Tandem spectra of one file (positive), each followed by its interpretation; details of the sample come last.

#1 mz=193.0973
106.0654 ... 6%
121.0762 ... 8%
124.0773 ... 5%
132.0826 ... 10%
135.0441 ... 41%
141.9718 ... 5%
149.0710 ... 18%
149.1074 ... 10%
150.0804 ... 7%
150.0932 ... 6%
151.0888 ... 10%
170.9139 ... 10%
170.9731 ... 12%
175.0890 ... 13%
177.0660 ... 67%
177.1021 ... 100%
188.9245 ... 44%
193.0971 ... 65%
Ion formula probably C10H13N2O2+. This spectrum alone may not be enough to confirm it. Elutes at 1.3 min.

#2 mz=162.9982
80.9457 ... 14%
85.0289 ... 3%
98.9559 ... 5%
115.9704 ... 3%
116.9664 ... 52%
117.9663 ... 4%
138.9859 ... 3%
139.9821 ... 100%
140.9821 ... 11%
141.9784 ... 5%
Likely inorganic or metal-containing ion. Elutes at 1.3 min.

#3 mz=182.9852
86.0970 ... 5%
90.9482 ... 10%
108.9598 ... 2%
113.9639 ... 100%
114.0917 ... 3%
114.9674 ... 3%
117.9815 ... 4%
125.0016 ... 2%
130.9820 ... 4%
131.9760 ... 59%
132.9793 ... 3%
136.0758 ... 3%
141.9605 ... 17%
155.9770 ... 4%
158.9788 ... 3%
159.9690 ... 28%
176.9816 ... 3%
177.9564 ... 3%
Likely inorganic or metal-containing ion. Elutes at 1.3 min.

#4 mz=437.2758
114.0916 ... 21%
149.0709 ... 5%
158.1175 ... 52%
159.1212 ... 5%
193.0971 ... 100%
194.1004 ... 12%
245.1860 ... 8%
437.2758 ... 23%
Ion formula probably C22H37N4O5+. Elutes at 1.3 min.

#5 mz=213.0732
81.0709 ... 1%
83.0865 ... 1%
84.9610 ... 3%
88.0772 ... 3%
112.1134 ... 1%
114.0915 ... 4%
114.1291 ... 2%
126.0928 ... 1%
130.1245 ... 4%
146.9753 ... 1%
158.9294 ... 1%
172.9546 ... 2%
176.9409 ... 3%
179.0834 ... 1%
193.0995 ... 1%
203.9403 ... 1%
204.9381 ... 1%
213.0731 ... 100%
Ion formula probably C8H14NaO5+. A better scan would help confirm this. Elutes at 1.3 min.

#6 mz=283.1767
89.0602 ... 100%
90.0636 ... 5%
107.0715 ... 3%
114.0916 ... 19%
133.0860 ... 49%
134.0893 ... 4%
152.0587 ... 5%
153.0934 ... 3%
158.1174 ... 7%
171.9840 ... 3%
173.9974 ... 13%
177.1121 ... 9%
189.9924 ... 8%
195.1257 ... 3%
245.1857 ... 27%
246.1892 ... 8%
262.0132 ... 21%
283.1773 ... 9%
Assigned ions: 177.1121 C8H17O4+, 133.0860 C6H13O3+, 89.0602 C4H9O2+. Tentatively Hexaethylene glycol, OCCOCCOCCOCCOCCOCCO or a related isomer (C12H26O7, [M+H]+). Elutes at 1.3 min.
Candidates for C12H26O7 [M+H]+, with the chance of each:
- 0.41 Hexaethylene glycol, OCCOCCOCCOCCOCCOCCO
- 0.59 none of these

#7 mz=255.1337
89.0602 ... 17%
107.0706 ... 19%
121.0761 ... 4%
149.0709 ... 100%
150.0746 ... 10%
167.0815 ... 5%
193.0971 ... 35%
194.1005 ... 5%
Assigned ions: 193.0971 C10H13N2O2+, 167.0815 C8H11N2O2+, 149.0709 C8H9N2O+, 121.0761 C7H9N2+, 107.0706 C4H11O3+, 89.0602 C4H9O2+. Tentatively Cc1ccc(NC(=O)OCCOCCO)cc1N or a related isomer (C12H18N2O4, [M+H]+). Elutes at 1.3 min.
Candidates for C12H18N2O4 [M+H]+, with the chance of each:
- 0.39 Cc1ccc(NC(=O)OCCOCCO)cc1N
- 0.21 Cc1ccc(N)cc1NC(=O)OCCOCCO
- 0.15 Cc1c(N)cccc1NC(=O)OCCOCCO
- 0.25 none of these

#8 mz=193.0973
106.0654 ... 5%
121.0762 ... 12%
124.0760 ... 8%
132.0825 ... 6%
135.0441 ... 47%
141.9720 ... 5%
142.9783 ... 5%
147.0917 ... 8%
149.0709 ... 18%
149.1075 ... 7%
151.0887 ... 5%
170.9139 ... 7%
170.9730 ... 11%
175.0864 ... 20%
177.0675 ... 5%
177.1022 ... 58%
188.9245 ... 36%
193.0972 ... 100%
Neutral losses: H2O to 175.0864, CO2 to 149.1075, CH2O2 to 147.0917. The ion is C10H13N2O2+. Elutes at 1.4 min.

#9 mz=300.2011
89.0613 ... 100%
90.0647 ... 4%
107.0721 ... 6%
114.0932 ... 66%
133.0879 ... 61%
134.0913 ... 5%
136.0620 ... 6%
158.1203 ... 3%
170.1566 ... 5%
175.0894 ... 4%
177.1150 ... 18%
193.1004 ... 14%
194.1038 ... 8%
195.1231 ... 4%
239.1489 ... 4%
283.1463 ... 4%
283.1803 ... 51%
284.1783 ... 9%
The ion is C12H30NO7+. A better scan would help confirm this. Some main peaks are unassigned, so the spectrum may be mixed. Elutes at 1.4 min.

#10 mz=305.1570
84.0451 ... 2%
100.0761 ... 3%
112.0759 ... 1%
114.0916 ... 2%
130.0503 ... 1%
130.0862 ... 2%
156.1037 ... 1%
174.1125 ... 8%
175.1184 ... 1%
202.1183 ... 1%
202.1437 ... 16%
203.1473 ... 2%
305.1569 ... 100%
Ion formula probably C12H26NaO7+. A better scan would help confirm this. Elutes at 1.4 min.

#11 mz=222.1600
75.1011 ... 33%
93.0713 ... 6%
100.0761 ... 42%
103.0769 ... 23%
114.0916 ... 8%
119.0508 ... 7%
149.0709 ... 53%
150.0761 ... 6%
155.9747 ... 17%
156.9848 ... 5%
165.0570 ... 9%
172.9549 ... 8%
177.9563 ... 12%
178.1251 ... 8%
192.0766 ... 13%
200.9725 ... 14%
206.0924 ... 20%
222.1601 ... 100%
Likely formula C12H19N3O ([M+H]+, ion C12H20N3O+). Elutes at 1.4 min.

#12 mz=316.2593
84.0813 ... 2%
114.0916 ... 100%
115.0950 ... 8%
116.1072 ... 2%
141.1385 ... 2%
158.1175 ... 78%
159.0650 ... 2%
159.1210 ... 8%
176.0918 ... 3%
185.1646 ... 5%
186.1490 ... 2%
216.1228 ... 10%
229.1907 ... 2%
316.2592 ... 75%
Ranked ion formulas (unconfirmed): C16H34N3O3+ 0.65. If right, neutral C16H33N3O3, [M+H]+. Assuming C16H34N3O3+: peaks explained: 185.1646 C10H21N2O+, 158.1175 C8H16NO2+, 114.0916 C6H12NO+. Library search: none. Elutes at 1.4 min.

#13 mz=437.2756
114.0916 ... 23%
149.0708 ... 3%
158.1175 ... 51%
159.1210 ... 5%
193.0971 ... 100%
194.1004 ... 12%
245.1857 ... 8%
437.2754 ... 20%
Fragment formulas: 245.1857 C12H25N2O3+, 193.0971 C10H13N2O2+, 158.1175 C8H16NO2+, 114.0916 C6H12NO+. Ion formula probably C22H37N4O5+. Elutes at 1.4 min.

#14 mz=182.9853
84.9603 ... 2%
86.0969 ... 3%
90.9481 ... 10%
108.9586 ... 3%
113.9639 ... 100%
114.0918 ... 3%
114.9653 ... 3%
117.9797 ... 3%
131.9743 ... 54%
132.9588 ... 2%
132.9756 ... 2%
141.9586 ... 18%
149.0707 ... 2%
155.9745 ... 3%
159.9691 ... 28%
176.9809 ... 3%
Likely inorganic or metal-containing ion. Elutes at 1.4 min.

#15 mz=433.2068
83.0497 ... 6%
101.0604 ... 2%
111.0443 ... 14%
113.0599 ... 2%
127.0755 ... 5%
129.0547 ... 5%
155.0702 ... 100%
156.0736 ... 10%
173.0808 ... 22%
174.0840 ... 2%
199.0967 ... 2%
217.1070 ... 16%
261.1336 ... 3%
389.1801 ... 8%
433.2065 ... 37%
[M+H]+ of C20H32O10; best candidate, uncertain: 1,4,7,14,17,20-hexaoxacyclohexacosane-8,13,21,26-tetrone, O=C1CCCCC(=O)OCCOCCOC(=O)CCCCC(=O)OCCOCCO1. Elutes at 1.4 min.
Candidates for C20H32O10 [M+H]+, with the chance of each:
- 0.67 1,4,7,14,17,20-hexaoxacyclohexacosane-8,13,21,26-tetrone, O=C1CCCCC(=O)OCCOCCOC(=O)CCCCC(=O)OCCOCCO1
- 0.33 none of these

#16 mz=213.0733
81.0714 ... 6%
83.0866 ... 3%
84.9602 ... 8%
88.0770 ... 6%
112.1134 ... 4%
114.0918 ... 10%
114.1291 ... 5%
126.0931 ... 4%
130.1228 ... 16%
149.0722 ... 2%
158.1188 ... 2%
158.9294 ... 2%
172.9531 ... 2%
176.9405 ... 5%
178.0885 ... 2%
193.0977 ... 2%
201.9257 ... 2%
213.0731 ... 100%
Ion formula probably C8H14NaO5+. A better scan would help confirm this. Elutes at 1.4 min.

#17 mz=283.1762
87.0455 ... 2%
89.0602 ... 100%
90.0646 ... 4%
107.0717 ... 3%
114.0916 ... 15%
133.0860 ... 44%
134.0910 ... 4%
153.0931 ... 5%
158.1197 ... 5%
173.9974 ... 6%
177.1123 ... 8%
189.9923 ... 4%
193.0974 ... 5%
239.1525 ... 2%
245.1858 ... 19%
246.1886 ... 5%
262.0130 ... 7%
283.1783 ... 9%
Tentatively Hexaethylene glycol, OCCOCCOCCOCCOCCOCCO or a related isomer (C12H26O7, [M+H]+). Elutes at 1.4 min.
Candidates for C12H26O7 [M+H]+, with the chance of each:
- 0.41 Hexaethylene glycol, OCCOCCOCCOCCOCCOCCO
- 0.59 none of these

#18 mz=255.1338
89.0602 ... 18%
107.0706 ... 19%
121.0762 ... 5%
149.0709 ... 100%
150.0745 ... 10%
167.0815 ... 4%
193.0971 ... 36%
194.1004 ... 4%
Tentatively Cc1ccc(NC(=O)OCCOCCO)cc1N or a related isomer (C12H18N2O4, [M+H]+). Elutes at 1.4 min.
Candidates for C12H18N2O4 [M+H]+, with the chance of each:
- 0.39 Cc1ccc(NC(=O)OCCOCCO)cc1N
- 0.21 Cc1ccc(N)cc1NC(=O)OCCOCCO
- 0.15 Cc1c(N)cccc1NC(=O)OCCOCCO
- 0.25 none of these

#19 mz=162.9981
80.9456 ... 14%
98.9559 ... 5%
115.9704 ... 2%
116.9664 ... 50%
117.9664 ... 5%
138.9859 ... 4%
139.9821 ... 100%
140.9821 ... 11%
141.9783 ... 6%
Likely inorganic or metal-containing ion. Elutes at 1.4 min.

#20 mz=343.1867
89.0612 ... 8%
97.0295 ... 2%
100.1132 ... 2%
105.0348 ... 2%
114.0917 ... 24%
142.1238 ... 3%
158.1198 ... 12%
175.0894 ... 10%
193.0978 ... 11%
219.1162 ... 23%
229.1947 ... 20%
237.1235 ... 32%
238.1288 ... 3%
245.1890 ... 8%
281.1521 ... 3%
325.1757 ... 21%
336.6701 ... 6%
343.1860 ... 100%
Fragments with one fitting formula: 142.1238 C8H16NO+, 114.0917 C6H12NO+, 100.1132 C6H14N+, 97.0295 C5H5O2+. Formula: undetermined. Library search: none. Elutes at 1.4 min.

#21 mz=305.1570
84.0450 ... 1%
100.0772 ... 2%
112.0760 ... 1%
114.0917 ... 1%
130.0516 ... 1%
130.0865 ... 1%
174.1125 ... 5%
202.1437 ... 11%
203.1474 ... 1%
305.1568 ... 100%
Ion formula probably C12H26NaO7+. A better scan would help confirm this. Elutes at 1.5 min.

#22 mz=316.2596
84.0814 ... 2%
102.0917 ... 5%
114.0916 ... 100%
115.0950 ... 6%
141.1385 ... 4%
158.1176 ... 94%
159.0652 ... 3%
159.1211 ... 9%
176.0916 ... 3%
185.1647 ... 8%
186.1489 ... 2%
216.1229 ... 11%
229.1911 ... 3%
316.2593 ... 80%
Ranked ion formulas (unconfirmed): C16H34N3O3+ 0.74. If right, neutral C16H33N3O3, [M+H]+. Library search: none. Elutes at 1.5 min.

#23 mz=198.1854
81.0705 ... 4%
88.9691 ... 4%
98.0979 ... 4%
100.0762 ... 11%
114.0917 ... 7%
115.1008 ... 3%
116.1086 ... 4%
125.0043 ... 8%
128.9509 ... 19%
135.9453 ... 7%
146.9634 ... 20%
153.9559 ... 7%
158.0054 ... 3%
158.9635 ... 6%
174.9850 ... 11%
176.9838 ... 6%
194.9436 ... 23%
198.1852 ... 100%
Ion formula probably C12H24NO+. A better scan would help confirm this. Elutes at 1.5 min.

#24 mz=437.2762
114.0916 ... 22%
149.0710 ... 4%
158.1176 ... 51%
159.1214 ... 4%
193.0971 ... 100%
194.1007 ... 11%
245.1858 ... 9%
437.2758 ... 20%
Assigned ions: 193.0971 C10H13N2O2+, 158.1176 C8H16NO2+, 114.0916 C6H12NO+. Ion formula probably C22H37N4O5+. Elutes at 1.5 min.

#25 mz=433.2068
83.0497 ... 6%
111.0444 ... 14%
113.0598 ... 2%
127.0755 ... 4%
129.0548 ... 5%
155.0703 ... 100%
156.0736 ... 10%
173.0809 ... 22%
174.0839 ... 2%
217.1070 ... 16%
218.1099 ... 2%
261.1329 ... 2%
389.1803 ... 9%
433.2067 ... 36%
[M+H]+ of C20H32O10; best candidate, uncertain: 1,4,7,14,17,20-hexaoxacyclohexacosane-8,13,21,26-tetrone, O=C1CCCCC(=O)OCCOCCOC(=O)CCCCC(=O)OCCOCCO1. Elutes at 1.5 min.
Candidates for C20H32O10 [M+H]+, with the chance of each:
- 0.67 1,4,7,14,17,20-hexaoxacyclohexacosane-8,13,21,26-tetrone, O=C1CCCCC(=O)OCCOCCOC(=O)CCCCC(=O)OCCOCCO1
- 0.33 none of these

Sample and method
Species: Homo sapiens
Mass spectrometer: Q Exactive
Study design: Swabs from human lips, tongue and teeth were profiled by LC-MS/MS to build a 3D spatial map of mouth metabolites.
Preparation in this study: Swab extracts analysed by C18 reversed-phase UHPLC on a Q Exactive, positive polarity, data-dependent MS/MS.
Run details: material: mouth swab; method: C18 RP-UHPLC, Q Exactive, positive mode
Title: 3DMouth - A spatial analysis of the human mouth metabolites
